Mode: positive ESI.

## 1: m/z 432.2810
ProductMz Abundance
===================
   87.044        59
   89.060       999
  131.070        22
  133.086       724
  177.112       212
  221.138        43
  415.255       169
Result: Likely Nonaethylene glycol, OCCOCCOCCOCCOCCOCCOCCOCCOCCO (C18H38O10, [M+NH4]+). Likely class: Organooxygen compounds. Eluted at 126 s.
Possible structures for C18H38O10 [M+NH4]+ (probability): Nonaethylene glycol, OCCOCCOCCOCCOCCOCCOCCOCCOCCO 0.88 | something else 0.12
Fragment ions: 415.255: C18H39O10+ (loss of NH3) | 221.138: C10H21O5+ | 177.112: C8H17O4+ | 133.086: C6H13O3+ | 89.060: C4H9O2+ | 87.044: C4H7O2+

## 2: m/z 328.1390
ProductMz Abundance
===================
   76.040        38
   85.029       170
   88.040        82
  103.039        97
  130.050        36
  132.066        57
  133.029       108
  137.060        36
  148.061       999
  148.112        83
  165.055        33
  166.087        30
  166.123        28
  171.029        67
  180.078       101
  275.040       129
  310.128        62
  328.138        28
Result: Tentative composition C15H22NO7+. A better scan would help confirm this. Eluted at 33 s.
Fragment ions: 328.138: precursor | 310.128: C15H20NO6+ (loss of H2O) | 180.078: C10H12O3+• | 171.029: C7H7O5+ | 148.112: C10H14N+ | 148.061: C5H10NO4+ | 133.029: C8H5O2+ | 132.066: C5H10NO3+ | 103.039: C4H7O3+ | 88.040: C3H6NO2+ | 85.029: C4H5O2+

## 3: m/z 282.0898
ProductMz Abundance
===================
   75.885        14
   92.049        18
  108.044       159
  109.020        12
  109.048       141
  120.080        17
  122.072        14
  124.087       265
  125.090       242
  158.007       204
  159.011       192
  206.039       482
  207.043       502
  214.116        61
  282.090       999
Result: Low-mass fragments fit 124.087 C6H10N3+, 108.044 C6H6NO+. Eluted at 121 s.

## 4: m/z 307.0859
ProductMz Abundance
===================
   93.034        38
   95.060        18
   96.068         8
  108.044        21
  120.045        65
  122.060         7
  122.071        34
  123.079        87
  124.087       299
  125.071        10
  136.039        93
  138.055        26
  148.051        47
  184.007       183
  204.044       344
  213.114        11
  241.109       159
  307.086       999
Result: Likely Cc1cc(C)nc(NS(=O)(=O)c2ccc(NC=O)cc2)n1 (C13H14N4O3S, [M+H]+). Likely class: Benzene and substituted derivatives. Eluted at 119 s.
Possible structures for C13H14N4O3S [M+H]+ (probability): Cc1cc(C)nc(NS(=O)(=O)c2ccc(NC=O)cc2)n1 0.73 | something else 0.27
Fragment ions: 307.086: precursor | 241.109: C13H13N4O+ (loss of H2O2S) | 204.044: C6H10N3O3S+ | 184.007: C7H6NO3S+ | 148.051: C7H6N3O+ | 138.055: C7H8NO2+ | 136.039: C7H6NO2+ | 124.087: C6H10N3+ | 123.079: C6H9N3+• | 122.071: C6H8N3+ | 120.045: C7H6NO+ | 108.044: C6H6NO+ | 95.060: C5H7N2+ | 93.034: C6H5O+

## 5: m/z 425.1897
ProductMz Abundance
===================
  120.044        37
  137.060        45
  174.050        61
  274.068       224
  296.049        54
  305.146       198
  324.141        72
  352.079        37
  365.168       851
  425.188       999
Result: Likely formula C18H30N2O8 ([M+Na]+, ion C18H30N2NaO8+). Likely class: Carboxylic acids and derivatives. Eluted at 127 s.
Fragment ions: 425.188: precursor | 365.168: C16H26N2NaO6+ (loss of C2H4O2) | 324.141: C14H23NNaO6+ | 305.146: C14H22N2NaO4+ | 274.068: C11H14O8+• | 137.060: C8H9O2+ | 120.044: C7H6NO+

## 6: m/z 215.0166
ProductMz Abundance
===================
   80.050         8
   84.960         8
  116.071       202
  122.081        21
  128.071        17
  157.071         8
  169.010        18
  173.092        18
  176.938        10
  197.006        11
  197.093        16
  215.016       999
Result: Reads as inorganic or metal-containing ion. A better scan would help confirm this. Eluted at 31 s.

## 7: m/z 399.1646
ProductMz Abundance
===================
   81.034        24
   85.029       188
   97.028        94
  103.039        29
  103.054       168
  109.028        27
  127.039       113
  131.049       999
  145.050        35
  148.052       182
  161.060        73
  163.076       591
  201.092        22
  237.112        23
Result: [M+H-H2O]+ of C19H28O10; a weak lead is COc1cc(C=CCO)ccc1OC(CO)COC1OC(CO)C(O)C(O)C1O or something close to it. Eluted at 108 s.
Possible structures for C19H28O10 [M+H-H2O]+ (probability): COc1cc(C=CCO)ccc1OC(CO)COC1OC(CO)C(O)C(O)C1O 0.14 | COc1cc(C=CCOC(CO)COC2OC(CO)C(O)C(O)C2O)ccc1O 0.04 | something else 0.82
Fragment ions: 163.076: C10H11O2+ | 161.060: C10H9O2+ | 148.052: C9H8O2+• | 131.049: C9H7O+ | 127.039: C6H7O3+ | 103.054: C8H7+ | 97.028: C5H5O2+ | 85.029: C4H5O2+

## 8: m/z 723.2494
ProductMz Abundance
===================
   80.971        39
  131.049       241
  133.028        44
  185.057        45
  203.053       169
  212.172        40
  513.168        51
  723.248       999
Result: Likely formula C32H44O17 ([M+Na]+, ion C32H44NaO17+). Eluted at 120 s.
Possible structures for C32H44O17 [M+Na]+ (probability): COc1cc(C=CCOC2OC(CO)C(O)C(O)C2O)ccc1OC(CO)C(O)c1ccc(OC2OC(CO)C(O)C(O)C2O)c(OC)c1 0.07 | COc1cc(C(OC2OC(CO)C(O)C(O)C2O)C(COC2OC(CO)C(O)C(O)C2O)Oc2ccc(C=CCO)cc2OC)ccc1O (in silico) 0.07 | COc1cc(C(OC2OC(CO)C(O)C(O)C2O)C(CO)Oc2ccc(C=CCOC3OC(CO)C(O)C(O)C3O)cc2OC)ccc1O (in silico) 0.04 | something else 0.82
Fragment ions: 723.248: precursor | 203.053: C6H12NaO6+ | 185.057: C10H10NaO2+ | 133.028: C8H5O2+ | 131.049: C9H7O+

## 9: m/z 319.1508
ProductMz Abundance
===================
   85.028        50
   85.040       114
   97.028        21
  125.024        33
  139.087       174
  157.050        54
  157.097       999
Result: Tentative composition C13H23N2O7+. Eluted at 33 s.
Fragment ions: 157.097: C7H13N2O2+ | 157.050: C7H9O4+ | 139.087: C7H11N2O+ | 85.040: C3H5N2O+ | 85.028: C4H5O2+

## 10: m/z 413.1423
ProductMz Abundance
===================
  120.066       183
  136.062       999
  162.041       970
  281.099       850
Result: Likely N6-Threonylcarbamoyladenosine, CC(O)C(NC(=O)Nc1ncnc2c1ncn2C1OC(CO)C(O)C1O)C(=O)O (C15H20N6O8, [M+H]+). Eluted at 102 s.
Possible structures for C15H20N6O8 [M+H]+ (probability): N6-Threonylcarbamoyladenosine, CC(O)C(NC(=O)Nc1ncnc2c1ncn2C1OC(CO)C(O)C1O)C(=O)O 0.76 | something else 0.24
Fragment ions: 281.099: C10H13N6O4+ | 162.041: C6H4N5O+ | 136.062: C5H6N5+ protonated adenine | 120.066: C4H10NO3+

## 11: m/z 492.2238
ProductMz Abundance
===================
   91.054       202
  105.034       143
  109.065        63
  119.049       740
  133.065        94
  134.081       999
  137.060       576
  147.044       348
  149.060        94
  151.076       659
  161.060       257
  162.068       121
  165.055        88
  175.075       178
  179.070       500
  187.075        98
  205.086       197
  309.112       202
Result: Tentative formulas, best first: C25H34NO9+ 0.85. Top candidate: [M+NH4]+ of C25H30O9. If C25H34NO9+: main product ions: 205.086 C12H13O3+, 187.075 C12H11O2+, 179.070 C10H11O3+, 175.075 C11H11O2+, 165.055 C9H9O3+, 161.060 C10H9O2+, 151.076 C9H11O2+, 149.060 C9H9O2+, 147.044 C9H7O2+, 137.060 C8H9O2+, 133.065 C9H9O+, 119.049 C8H7O+, 109.065 C7H9O+, 105.034 C7H5O+, 91.054 C7H7+. Eluted at 122 s.

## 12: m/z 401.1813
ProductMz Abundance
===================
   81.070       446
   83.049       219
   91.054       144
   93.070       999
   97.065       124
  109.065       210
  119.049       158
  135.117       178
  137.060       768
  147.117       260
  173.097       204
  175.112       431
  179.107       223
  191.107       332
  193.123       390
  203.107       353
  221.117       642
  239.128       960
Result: Likely formula C19H28O9 ([M+H]+, ion C19H29O9+). Eluted at 98 s.
Fragment ions: 239.128: C13H19O4+ | 221.117: C13H17O3+ | 203.107: C13H15O2+ | 193.123: C12H17O2+ | 191.107: C12H15O2+ | 179.107: C11H15O2+ | 175.112: C12H15O+ | 173.097: C12H13O+ | 147.117: C11H15+ | 137.060: C8H9O2+ | 135.117: C10H15+ | 119.049: C8H7O+ | 109.065: C7H9O+ | 97.065: C6H9O+ | 93.070: C7H9+ | 91.054: C7H7+ | 83.049: C5H7O+ | 81.070: C6H9+

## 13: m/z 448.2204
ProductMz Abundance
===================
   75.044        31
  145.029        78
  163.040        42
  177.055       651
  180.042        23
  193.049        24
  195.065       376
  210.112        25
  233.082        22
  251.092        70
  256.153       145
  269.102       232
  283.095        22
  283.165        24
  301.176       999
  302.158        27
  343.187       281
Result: Tentative composition C20H34NO10+. A better scan would help confirm this. Eluted at 113 s.

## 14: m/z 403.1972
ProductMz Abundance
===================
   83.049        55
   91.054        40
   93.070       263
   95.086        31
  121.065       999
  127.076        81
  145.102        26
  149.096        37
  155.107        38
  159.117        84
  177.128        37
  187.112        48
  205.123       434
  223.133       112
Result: Likely formula C19H30O9 ([M+H]+, ion C19H31O9+). Eluted at 89 s.
Fragment ions: 223.133: C13H19O3+ | 205.123: C13H17O2+ | 187.112: C13H15O+ | 159.117: C12H15+ | 127.076: C7H11O2+ | 121.065: C8H9O+ | 93.070: C7H9+ | 83.049: C5H7O+

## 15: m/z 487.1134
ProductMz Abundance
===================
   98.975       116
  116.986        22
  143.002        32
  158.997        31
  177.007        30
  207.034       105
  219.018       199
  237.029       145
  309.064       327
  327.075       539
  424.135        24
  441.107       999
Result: Reads as metal adduct ion. Eluted at 111 s.

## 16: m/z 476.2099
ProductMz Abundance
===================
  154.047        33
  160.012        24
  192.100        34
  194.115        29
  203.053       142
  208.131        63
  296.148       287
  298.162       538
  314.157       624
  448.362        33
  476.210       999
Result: Likely formula C19H35NO11 ([M+Na]+, ion C19H35NNaO11+). Eluted at 129 s.
Fragment ions: 476.210: precursor | 314.157: C13H25NNaO6+ | 298.162: C13H25NNaO5+ | 296.148: C13H23NNaO5+ | 208.131: C10H19NNaO2+ | 203.053: C6H12NaO6+ | 194.115: C9H17NNaO2+ | 192.100: C9H15NNaO2+ | 154.047: C5H9NNaO3+

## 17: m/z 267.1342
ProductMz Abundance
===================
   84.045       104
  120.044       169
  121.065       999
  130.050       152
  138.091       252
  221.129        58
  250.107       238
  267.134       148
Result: Likely gamma-glutamyltyramine, NC(CCC(=O)NCCc1ccc(O)cc1)C(=O)O (C13H18N2O4, [M+H]+). Eluted at 40 s.
Possible structures for C13H18N2O4 [M+H]+ (probability): gamma-glutamyltyramine, NC(CCC(=O)NCCc1ccc(O)cc1)C(=O)O 0.72 | NC(=O)CCC(NCCc1ccc(O)cc1)C(=O)O 0.03 | something else 0.25
Fragment ions: 267.134: precursor | 250.107: C13H16NO4+ (loss of NH3) | 221.129: C12H17N2O2+ (loss of CH2O2) | 138.091: C8H12NO+ | 130.050: C5H8NO3+ | 121.065: C8H9O+ | 120.044: C7H6NO+ | 84.045: C4H6NO+

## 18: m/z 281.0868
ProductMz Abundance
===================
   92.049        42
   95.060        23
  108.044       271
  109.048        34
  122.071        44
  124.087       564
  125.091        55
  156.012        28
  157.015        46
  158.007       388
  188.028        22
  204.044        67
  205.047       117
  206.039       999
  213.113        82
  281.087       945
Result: Low-mass fragments fit 124.087 C6H10N3+, 108.044 C6H6NO+. Eluted at 120 s.

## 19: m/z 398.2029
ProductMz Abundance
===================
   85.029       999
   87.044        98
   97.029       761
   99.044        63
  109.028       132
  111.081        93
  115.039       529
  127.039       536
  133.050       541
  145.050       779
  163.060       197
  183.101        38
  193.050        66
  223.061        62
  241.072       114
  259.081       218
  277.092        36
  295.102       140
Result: [M+NH4]+ of C16H28O10; a weak lead is C=C(C)CCOC1OC(COC2OCC(O)C(O)C2O)C(O)C(O)C1O or something close to it. Eluted at 104 s.
Possible structures for C16H28O10 [M+NH4]+ (probability): C=C(C)CCOC1OC(COC2OCC(O)C(O)C2O)C(O)C(O)C1O 0.08 | C=C(C)CCOC1OC(COC2OC(CO)C(O)C2O)C(O)C(O)C1O 0.05 | CCC=CCOC1OC(COC2OCC(O)C(O)C2O)C(O)C(O)C1O 0.05 | something else 0.82
Fragment ions: 295.102: C11H19O9+ | 193.050: C10H9O4+ | 163.060: C6H11O5+ | 145.050: C6H9O4+ | 133.050: C5H9O4+ | 127.039: C6H7O3+ | 115.039: C5H7O3+ | 111.081: C7H11O+ | 109.028: C6H5O2+ | 99.044: C5H7O2+ | 97.029: C5H5O2+ | 87.044: C4H7O2+ | 85.029: C4H5O2+

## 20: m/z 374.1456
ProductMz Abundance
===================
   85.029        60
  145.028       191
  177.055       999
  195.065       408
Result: [M+NH4]+ of C16H20O9; a weak lead is COc1cc(C=CC(=O)O)ccc1OC1OC(CO)C(O)C(O)C1O or something close to it. Likely class: Organooxygen compounds. Eluted at 115 s.
Possible structures for C16H20O9 [M+NH4]+ (probability): COc1cc(C=CC(=O)O)ccc1OC1OC(CO)C(O)C(O)C1O 0.61 | Feruloyl Hexoside, COc1cc(C=CC(=O)OC2OC(CO)C(O)C(O)C2O)ccc1O 0.12 | something else 0.27
Fragment ions: 195.065: C10H11O4+ | 177.055: C10H9O3+ | 145.028: C9H5O2+ | 85.029: C4H5O2+

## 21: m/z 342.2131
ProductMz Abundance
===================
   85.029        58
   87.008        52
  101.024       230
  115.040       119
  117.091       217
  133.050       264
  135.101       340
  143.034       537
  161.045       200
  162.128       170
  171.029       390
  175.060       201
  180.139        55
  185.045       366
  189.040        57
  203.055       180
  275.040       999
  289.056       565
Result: Low-mass fragments fit 135.101 C6H15O3+, 117.091 C6H13O2+, 115.040 C5H7O3+, 101.024 C4H5O3+, 87.008 C3H3O3+, 85.029 C4H5O2+. Eluted at 32 s.

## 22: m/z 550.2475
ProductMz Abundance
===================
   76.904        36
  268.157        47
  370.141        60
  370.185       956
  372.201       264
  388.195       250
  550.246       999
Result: Likely formula C22H41NO13 ([M+Na]+, ion C22H41NNaO13+). Eluted at 128 s.
Fragment ions: 550.246: precursor | 388.195: C16H31NNaO8+ | 370.185: C16H29NNaO7+

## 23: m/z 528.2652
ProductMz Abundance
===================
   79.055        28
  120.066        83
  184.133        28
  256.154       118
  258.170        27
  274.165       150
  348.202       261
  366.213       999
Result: Likely formula C22H41NO13 ([M+H]+, ion C22H42NO13+). Eluted at 128 s.
Fragment ions: 366.213: C16H32NO8+ | 348.202: C16H30NO7+ | 274.165: C13H24NO5+ | 256.154: C13H22NO4+ | 120.066: C4H10NO3+

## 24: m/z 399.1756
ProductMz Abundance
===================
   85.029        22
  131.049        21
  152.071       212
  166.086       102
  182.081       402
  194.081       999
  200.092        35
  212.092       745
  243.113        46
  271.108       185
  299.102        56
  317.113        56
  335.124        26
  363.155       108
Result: Tentative composition C18H27N2O8+. Eluted at 101 s.
Fragment ions: 363.155: C18H23N2O6+ (loss of 2 H2O) | 317.113: C16H17N2O5+ (loss of C2H10O3) | 299.102: C16H15N2O4+ | 271.108: C15H15N2O3+ | 212.092: C10H14NO4+ | 194.081: C10H12NO3+ | 182.081: C9H12NO3+ | 166.086: C9H12NO2+ | 152.071: C8H10NO2+

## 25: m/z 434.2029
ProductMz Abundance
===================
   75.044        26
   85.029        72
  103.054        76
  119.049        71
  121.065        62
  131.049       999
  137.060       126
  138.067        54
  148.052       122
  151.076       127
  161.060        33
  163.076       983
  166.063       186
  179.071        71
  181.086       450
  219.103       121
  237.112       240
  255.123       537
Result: [M+NH4]+ of C19H28O10; a weak lead is COc1cc(C=CCO)ccc1OC(CO)COC1OC(CO)C(O)C(O)C1O or something close to it. Eluted at 106 s.
Possible structures for C19H28O10 [M+NH4]+ (probability): COc1cc(C=CCO)ccc1OC(CO)COC1OC(CO)C(O)C(O)C1O 0.28 | COc1cc(C=CCOC(CO)COC2OC(CO)C(O)C(O)C2O)ccc1O 0.13 | something else 0.59
Fragment ions: 255.123: C13H19O5+ | 237.112: C13H17O4+ | 219.103: C13H15O3+ | 181.086: C10H13O3+ | 179.071: C10H11O3+ | 166.063: C9H10O3+• | 163.076: C10H11O2+ | 151.076: C9H11O2+ | 148.052: C9H8O2+• | 137.060: C8H9O2+ | 131.049: C9H7O+ | 121.065: C8H9O+ | 119.049: C8H7O+ | 103.054: C8H7+ | 85.029: C4H5O2+

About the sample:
Organism or sample type: Cucumis melo
MS platform: Q Exactive
Sample metadata: treatment: Pseudomonas 3610; material: stem 2
Dataset: bacterized plants
